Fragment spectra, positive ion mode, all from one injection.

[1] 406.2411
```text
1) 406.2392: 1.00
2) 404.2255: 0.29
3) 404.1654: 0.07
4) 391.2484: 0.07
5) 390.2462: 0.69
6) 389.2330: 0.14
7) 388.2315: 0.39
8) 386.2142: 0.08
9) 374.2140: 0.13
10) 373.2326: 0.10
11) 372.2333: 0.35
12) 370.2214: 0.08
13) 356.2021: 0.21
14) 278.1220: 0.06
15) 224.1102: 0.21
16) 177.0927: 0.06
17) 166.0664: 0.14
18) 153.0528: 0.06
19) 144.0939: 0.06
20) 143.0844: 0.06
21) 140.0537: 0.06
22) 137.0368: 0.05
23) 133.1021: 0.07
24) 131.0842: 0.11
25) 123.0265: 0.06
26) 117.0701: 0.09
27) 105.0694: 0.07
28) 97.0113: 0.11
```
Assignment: Tentative composition C23H36NO3S+. It comes off at 3.1 min.

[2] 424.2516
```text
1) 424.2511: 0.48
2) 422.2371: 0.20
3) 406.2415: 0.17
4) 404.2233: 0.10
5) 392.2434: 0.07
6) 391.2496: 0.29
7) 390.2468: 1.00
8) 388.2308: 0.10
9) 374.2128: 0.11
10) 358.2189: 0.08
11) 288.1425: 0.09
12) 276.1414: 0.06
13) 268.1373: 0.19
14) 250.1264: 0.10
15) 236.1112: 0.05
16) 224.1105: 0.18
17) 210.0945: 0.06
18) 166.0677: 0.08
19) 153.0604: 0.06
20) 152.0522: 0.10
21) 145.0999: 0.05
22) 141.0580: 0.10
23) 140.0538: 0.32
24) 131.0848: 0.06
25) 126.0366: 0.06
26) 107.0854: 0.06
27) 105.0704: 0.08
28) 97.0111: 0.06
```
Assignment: Tentative composition C23H38NO4S+. It comes off at 3.1 min.

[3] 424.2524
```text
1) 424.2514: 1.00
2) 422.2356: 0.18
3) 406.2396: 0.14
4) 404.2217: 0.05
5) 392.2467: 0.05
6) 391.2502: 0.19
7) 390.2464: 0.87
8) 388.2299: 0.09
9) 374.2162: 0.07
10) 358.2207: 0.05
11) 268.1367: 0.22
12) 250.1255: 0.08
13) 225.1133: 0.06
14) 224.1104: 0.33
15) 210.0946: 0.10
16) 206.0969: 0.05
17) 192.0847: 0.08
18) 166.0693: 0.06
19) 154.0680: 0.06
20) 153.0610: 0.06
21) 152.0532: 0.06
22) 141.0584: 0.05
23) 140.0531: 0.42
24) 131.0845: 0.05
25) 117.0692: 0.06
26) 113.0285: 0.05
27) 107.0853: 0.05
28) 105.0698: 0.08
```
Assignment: Tentative composition C23H38NO4S+. It comes off at 3.1 min.
Assigned peaks: 105.0698 = C8H9+; 107.0853 = C8H11+; 117.0692 = C9H9+; 131.0845 = C10H11+; 152.0532 = C8H10NS+; 154.0680 = C8H12NS+; 166.0693 = C9H12NS+; 192.0847 = C11H14NS+; 206.0969 = C15H12N+; 210.0946 = C11H16NOS+; 224.1104 = C12H18NOS+; 250.1255 = C14H20NOS+; 268.1367 = C14H22NO2S+; 358.2207 = C22H32NOS+ (CH6O3 lost); 374.2162 = C22H32NO2S+ (CH6O2 lost); 388.2299 = C23H34NO2S+ (2 H2O lost); 406.2396 = C23H36NO3S+ (H2O lost); 424.2514 = precursor

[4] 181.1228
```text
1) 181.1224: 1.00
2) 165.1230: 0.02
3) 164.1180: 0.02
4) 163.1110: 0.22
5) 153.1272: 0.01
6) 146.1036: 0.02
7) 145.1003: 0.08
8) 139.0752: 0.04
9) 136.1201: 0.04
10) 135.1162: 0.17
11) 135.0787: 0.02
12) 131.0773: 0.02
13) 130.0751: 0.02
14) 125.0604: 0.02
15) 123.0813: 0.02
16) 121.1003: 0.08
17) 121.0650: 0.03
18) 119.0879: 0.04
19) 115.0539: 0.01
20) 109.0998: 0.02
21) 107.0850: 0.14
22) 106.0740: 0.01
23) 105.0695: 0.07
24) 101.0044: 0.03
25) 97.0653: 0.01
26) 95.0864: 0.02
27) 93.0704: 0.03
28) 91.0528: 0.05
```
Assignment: Likely Dihydroactinidiolide, CC1(C)CCCC2(C)OC(=O)C=C12 (C11H16O2, [M+H]+). It comes off at 3.3 min.
Possible structures for C11H16O2 [M+H]+ (probability): Dihydroactinidiolide, CC1(C)CCCC2(C)OC(=O)C=C12: 81%; something else: 19%
Assigned peaks: 93.0704 = C7H9+ (C4H8O2 lost); 95.0864 = C7H11+ (C4H6O2 lost); 97.0653 = C6H9O+ (C5H8O lost); 105.0695 = C8H9+ (C3H8O2 lost); 107.0850 = C8H11+ (C3H6O2 lost); 115.0539 = C9H7+ (C2H10O2 lost); 121.0650 = C8H9O+ (C3H8O lost); 121.1003 = C9H13+ (C2H4O2 lost); 123.0813 = C8H11O+ (C3H6O lost); 125.0604 = C7H9O2+ (C4H8 lost); 135.1162 = C10H15+ (CH2O2 lost); 139.0752 = C8H11O2+ (C3H6 lost); 145.1003 = C11H13+ (2 H2O lost); 153.1272 = C10H17O+ (CO lost); 163.1110 = C11H15O+ (H2O lost); 181.1224 = precursor

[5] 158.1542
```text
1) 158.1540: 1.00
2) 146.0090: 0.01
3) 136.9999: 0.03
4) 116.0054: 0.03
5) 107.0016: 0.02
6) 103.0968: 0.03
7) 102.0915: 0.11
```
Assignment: Ion formula C9H20NO+; adduct and structure open. This scan alone may not settle the call. It comes off at 3.3 min.

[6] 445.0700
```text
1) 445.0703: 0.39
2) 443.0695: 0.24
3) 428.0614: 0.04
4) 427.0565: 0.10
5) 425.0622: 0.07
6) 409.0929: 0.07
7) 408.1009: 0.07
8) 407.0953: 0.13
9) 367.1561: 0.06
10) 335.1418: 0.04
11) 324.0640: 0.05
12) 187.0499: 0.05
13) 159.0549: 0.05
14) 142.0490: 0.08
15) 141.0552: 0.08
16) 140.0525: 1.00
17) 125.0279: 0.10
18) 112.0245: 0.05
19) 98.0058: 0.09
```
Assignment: Tentative composition C17H26Cl3N2O3S+. What was isolated is the M+2 isotope of that ion. It comes off at 3.3 min.

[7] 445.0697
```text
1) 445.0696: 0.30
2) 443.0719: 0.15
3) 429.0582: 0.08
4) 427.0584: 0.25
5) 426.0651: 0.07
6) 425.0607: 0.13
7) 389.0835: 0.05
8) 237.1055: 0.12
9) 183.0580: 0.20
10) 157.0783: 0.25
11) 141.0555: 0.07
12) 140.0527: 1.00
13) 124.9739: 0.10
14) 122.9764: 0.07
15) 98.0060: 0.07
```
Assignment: Precursor loses H2O to 427.0584, HF to 425.0607. Tentative formulas, best first: C18H16F3N2O6S+ 0.21. It comes off at 3.4 min.

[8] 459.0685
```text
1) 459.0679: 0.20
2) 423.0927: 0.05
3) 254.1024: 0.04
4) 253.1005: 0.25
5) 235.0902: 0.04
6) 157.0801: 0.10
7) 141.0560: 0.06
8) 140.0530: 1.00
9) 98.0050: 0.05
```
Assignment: Tentative formulas, best first: C17H19N2O11S+ 0.20; C18H17F2N2O8S+ 0.20. It comes off at 3.5 min.

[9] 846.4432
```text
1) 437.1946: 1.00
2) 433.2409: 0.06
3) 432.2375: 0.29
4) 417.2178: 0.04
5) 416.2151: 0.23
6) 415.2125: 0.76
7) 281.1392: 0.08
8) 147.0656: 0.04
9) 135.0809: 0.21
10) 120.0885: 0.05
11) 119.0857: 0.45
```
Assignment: Tentative composition C48H64NO12+. Another ion of the same compound would help confirm this. It comes off at 3.9 min.
Assigned peaks: 119.0857 = C9H11+; 135.0809 = C9H11O+; 147.0656 = C6H11O4+; 281.1392 = C15H21O5+; 415.2125 = C24H31O6+; 432.2375 = C24H34NO6+; 437.1946 = C26H29O6+

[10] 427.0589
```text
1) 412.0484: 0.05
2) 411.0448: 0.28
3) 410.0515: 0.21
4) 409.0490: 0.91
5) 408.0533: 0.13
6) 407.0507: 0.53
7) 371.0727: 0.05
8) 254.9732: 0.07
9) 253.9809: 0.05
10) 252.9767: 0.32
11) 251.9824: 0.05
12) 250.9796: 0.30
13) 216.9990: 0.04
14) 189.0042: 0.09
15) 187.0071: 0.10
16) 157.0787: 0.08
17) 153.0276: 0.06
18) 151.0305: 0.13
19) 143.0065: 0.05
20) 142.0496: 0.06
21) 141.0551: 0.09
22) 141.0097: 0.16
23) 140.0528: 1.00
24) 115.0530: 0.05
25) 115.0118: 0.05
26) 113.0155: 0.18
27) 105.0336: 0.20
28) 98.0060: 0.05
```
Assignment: Tentative composition C17H24Cl3N2O2S+. What was isolated is the M+2 isotope of that ion. It comes off at 4.1 min.

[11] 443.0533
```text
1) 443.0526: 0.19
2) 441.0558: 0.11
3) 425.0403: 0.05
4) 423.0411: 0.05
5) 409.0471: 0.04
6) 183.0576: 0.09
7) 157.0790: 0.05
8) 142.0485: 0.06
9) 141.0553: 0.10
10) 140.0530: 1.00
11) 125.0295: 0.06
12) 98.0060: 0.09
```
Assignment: Tentative formulas, best first: C18H14F3N2O6S+ 0.18. It comes off at 4.2 min.

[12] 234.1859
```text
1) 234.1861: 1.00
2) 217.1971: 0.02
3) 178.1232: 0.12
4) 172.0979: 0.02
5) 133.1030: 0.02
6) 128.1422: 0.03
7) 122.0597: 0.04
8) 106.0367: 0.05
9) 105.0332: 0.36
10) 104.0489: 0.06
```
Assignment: [M+H]+ of C15H23NO; best candidate, uncertain: N,N-dibutylbenzamide, CCCCN(CCCC)C(=O)c1ccccc1. It comes off at 4.5 min.
Possible structures for C15H23NO [M+H]+ (probability): N,N-dibutylbenzamide, CCCCN(CCCC)C(=O)c1ccccc1: 51%; something else: 49%
Assigned peaks: 104.0489 = C7H6N+; 105.0332 = C7H5O+; 122.0597 = C7H8NO+; 128.1422 = C8H18N+; 178.1232 = C11H16NO+ (C4H8 lost); 234.1861 = precursor

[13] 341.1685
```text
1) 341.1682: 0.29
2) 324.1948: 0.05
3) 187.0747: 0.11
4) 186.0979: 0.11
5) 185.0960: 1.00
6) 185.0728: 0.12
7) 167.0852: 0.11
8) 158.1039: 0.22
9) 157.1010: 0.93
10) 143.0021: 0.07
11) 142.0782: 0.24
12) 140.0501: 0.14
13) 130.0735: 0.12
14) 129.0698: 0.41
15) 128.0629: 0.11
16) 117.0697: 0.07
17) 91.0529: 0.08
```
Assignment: Tentative composition C20H25N2OS+. It comes off at 4.7 min.
Assigned peaks: 117.0697 = C9H9+; 128.0629 = C10H8+•; 129.0698 = C10H9+; 142.0782 = C11H10+•; 157.1010 = C12H13+; 167.0852 = C13H11+; 185.0960 = C13H13O+; 341.1682 = precursor

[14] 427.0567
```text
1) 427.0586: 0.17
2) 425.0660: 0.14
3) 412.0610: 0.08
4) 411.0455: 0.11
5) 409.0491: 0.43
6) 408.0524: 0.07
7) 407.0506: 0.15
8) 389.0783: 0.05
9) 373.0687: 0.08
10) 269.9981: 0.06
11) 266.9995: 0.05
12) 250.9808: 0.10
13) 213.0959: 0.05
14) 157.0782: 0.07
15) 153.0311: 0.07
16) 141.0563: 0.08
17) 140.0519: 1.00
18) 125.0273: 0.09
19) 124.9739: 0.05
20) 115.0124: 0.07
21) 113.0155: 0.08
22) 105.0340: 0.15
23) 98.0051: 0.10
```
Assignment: Precursor loses HF to 407.0506. Tentative formulas, best first: C17H13F2N2O9+ 0.21. It comes off at 4.7 min.

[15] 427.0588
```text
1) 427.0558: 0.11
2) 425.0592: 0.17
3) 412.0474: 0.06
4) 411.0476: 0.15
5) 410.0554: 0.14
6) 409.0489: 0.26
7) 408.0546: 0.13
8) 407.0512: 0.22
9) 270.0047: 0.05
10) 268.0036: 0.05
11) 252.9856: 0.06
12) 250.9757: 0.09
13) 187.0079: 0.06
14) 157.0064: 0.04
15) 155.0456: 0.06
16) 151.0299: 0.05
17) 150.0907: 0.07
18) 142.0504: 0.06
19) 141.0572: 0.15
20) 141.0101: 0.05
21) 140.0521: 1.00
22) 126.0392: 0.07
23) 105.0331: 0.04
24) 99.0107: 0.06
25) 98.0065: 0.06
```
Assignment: Precursor loses H2O to 409.0489, HF to 407.0512. Small ions: 142.0504 C6H8NO3+. It comes off at 4.7 min.

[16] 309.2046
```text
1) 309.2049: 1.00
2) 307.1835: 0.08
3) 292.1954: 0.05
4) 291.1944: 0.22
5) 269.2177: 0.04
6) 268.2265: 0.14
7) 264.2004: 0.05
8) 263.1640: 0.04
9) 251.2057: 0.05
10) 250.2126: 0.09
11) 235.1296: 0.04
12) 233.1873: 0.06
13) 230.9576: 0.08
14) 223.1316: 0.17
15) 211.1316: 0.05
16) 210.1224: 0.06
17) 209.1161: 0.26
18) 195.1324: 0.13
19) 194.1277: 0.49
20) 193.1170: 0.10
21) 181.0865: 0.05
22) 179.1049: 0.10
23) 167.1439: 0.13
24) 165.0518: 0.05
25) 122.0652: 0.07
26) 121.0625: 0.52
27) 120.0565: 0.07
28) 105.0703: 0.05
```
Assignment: Tentative composition C16H30NaO4+. It comes off at 4.7 min.
Assigned peaks: 105.0703 = C8H9+; 120.0565 = C8H8O+•; 121.0625 = C6H10NaO+; 165.0518 = C7H10NaO3+; 167.1439 = C11H19O+; 179.1049 = C9H16NaO2+; 209.1161 = C10H18NaO3+; 233.1873 = C14H26NaO+ (C2H4O3 lost); 235.1296 = C12H20NaO3+ (C4H10O lost); 291.1944 = C16H28NaO3+ (H2O lost); 309.2049 = precursor

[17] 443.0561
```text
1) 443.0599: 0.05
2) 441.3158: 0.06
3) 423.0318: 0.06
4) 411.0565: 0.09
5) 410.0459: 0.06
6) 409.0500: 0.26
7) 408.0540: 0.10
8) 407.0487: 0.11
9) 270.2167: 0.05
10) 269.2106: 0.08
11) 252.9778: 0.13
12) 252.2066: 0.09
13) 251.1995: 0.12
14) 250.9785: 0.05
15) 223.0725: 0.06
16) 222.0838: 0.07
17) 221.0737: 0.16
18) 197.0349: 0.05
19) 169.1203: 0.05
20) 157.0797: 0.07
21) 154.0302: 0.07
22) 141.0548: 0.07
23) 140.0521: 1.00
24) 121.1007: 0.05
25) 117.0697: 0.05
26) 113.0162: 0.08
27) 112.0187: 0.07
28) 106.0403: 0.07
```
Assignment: Small ions: 121.1007 C9H13+, 117.0697 C9H9+. It comes off at 4.9 min.

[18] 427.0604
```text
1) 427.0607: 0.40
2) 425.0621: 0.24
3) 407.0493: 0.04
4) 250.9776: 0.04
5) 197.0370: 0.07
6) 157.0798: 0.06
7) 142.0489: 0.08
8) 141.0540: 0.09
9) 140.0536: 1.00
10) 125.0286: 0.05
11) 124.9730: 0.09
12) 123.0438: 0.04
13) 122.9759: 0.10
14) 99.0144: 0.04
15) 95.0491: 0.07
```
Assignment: Tentative formulas, best first: C12H21N4O7P2S+ 0.10. It comes off at 4.9 min.

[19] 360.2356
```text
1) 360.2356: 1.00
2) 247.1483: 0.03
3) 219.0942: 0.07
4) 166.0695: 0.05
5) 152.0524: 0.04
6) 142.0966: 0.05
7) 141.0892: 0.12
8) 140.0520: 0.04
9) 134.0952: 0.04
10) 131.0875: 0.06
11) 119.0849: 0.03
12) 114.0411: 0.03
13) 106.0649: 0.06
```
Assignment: Ion C22H34NOS+, likely [M+H]+ of C22H33NOS; structure open. It comes off at 4.9 min.

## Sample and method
Source: Cyanobacteria
MS platform: maXis
Project: Cyanobacteria Plate 32 33 34
Repository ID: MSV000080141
